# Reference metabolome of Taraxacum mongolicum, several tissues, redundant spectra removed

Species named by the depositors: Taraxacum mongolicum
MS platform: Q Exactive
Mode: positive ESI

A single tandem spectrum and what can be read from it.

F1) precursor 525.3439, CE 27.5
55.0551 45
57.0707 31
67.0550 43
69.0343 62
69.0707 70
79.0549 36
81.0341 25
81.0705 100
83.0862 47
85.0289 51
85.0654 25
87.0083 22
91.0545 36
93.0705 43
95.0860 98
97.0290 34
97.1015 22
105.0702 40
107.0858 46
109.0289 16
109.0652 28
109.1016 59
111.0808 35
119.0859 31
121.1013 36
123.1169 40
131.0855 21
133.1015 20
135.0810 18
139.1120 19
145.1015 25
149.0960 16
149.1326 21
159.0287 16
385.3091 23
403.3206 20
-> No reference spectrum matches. No formula scored well. Low-mass fragments fit 149.1326 C11H17+, 149.0960 C10H13O+, 145.1015 C11H13+, 139.1120 C9H15O+, 135.0810 C9H11O+, 133.1015 C10H13+, 131.0855 C10H11+, 123.1169 C9H15+, 121.1013 C9H13+, 119.0859 C9H11+, 111.0808 C7H11O+, 109.1016 C8H13+, 109.0652 C7H9O+, 109.0289 C6H5O2+, 107.0858 C8H11+, 105.0702 C8H9+, 97.1015 C7H13+, 97.0290 C5H5O2+, 95.0860 C7H11+, 93.0705 C7H9+, 91.0545 C7H7+, 87.0083 C3H3O3+, 85.0654 C5H9O+, 85.0289 C4H5O2+, 83.0862 C6H11+, 81.0705 C6H9+, 81.0341 C5H5O+. Possible markers: 91.0545 (benzyl or tropylium).
